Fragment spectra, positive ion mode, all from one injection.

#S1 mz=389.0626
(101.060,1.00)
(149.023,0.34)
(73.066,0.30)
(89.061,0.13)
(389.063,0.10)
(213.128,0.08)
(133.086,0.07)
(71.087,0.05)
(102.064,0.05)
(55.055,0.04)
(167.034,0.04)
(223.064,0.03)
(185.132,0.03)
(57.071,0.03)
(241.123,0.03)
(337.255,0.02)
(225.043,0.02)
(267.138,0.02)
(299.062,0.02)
Candidate ion formulas, none certain: C17H18KO8+ 0.12. Low-mass fragments fit 133.086 C6H13O3+, 101.060 C5H9O2+, 89.061 C4H9O2+, 73.066 C4H9O+, 71.087 C5H11+. Observed at 14.7 min.

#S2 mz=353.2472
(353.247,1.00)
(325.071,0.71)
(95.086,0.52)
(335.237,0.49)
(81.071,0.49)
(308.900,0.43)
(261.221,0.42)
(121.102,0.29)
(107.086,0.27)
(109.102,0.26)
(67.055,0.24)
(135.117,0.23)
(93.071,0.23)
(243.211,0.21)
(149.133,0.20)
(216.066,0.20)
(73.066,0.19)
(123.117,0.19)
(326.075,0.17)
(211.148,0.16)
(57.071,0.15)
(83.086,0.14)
Ion formula probably C24H33O2+. May be an in-source fragment. Observed at 14.8 min.
Peaks: 57.071 C4H9+; 67.055 C5H7+; 73.066 C4H9O+; 81.071 C6H9+; 83.086 C6H11+; 93.071 C7H9+; 95.086 C7H11+; 107.086 C8H11+; 109.102 C8H13+; 121.102 C9H13+; 123.117 C9H15+; 135.117 C10H15+; 149.133 C11H17+; 243.211 C18H27+; 353.247 C24H33O2+ (precursor)

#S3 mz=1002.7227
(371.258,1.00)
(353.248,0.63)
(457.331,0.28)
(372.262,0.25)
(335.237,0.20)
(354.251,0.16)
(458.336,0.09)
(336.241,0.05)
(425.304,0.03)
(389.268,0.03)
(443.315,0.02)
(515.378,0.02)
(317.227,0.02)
C58H100NO12+; most likely C29H48O6 as [2M+NH4]+. No structure assigned. Another ion of the same compound would help confirm this. Observed at 14.8 min.
Peaks: 335.237 C24H31O+; 353.248 C24H33O2+; 371.258 C24H35O3+; 457.331 C29H45O4+

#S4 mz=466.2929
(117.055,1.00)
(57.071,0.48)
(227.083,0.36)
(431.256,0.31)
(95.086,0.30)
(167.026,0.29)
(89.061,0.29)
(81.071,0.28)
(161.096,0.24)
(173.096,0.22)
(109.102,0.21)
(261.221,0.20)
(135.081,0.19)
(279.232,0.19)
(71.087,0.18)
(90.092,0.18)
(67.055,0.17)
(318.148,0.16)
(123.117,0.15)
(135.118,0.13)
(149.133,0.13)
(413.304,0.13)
Low-mass fragments fit 149.133 C11H17+, 135.118 C10H15+, 135.081 C9H11O+, 123.117 C9H15+, 117.055 C5H9O3+, 109.102 C8H13+, 95.086 C7H11+, 90.092 C4H12NO+, 89.061 C4H9O2+, 81.071 C6H9+, 67.055 C5H7+. Observed at 14.7 min.

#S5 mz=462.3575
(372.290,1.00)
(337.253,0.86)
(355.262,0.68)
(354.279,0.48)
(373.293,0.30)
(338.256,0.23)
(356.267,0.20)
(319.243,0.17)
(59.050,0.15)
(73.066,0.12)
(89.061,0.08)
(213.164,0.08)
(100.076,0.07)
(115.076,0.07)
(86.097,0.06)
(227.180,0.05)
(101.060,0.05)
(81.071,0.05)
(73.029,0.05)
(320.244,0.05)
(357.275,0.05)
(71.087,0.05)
C28H48NO4+; most likely C28H47NO4 as [M+H]+. No structure assigned. Much of the strong signal is not assigned to this ion. Observed at 14.7 min.

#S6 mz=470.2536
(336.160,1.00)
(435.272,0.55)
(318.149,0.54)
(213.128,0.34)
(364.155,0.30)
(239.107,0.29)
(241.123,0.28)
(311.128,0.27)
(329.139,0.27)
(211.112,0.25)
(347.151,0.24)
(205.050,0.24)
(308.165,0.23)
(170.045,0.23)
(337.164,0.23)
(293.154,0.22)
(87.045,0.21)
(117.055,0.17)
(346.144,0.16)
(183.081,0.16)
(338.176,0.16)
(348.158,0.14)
Ion formula probably C27H36NO6+. Observed at 14.9 min.
Peaks: 87.045 C4H7O2+; 117.055 C5H9O3+; 170.045 C7H8NO4+; 183.081 C13H11O+; 205.050 C11H9O4+; 211.112 C15H15O+; 213.128 C15H17O+; 239.107 C16H15O2+; 241.123 C16H17O2+; 293.154 C20H21O2+; 308.165 C20H22NO2+; 311.128 C19H19O4+; 329.139 C19H21O5+; 336.160 C21H22NO3+; 338.176 C21H24NO3+; 347.151 C19H23O6+; 348.158 C19H24O6+•
Ranked candidates for C27H35NO6 [M+H]+: 14% CCOC1OC(C(=O)NCc2ccccc2)=CC(c2ccccc2)C1CCOCCOCCO; 86% something else

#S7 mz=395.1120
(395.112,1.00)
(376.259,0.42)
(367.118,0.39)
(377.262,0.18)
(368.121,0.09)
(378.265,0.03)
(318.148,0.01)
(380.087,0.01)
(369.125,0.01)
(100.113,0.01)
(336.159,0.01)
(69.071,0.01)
Ion formula probably C22H19O7+. Observed at 14.7 min.

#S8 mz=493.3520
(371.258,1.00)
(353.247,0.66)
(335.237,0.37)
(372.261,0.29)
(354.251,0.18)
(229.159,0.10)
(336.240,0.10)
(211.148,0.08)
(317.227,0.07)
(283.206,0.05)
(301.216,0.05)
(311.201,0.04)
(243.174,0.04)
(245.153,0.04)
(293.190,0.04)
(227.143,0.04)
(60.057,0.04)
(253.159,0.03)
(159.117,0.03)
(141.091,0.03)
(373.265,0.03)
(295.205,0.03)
C29H49O6+; most likely C29H48O6 as [M+H]+. No structure assigned. Much of the strong signal is not assigned to this ion. Observed at 14.7 min.

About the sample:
Organism: Fusarium fujikuroi
MS platform: Q Exactive
Material: culture extract
Treatment: conditioned medium of R. solanacearum ΔrmyA mutant (no ralsolamycin)
Medium: low-nitrogen ICI medium (6 mM NH4NO3)
Study: Fusarium
MassIVE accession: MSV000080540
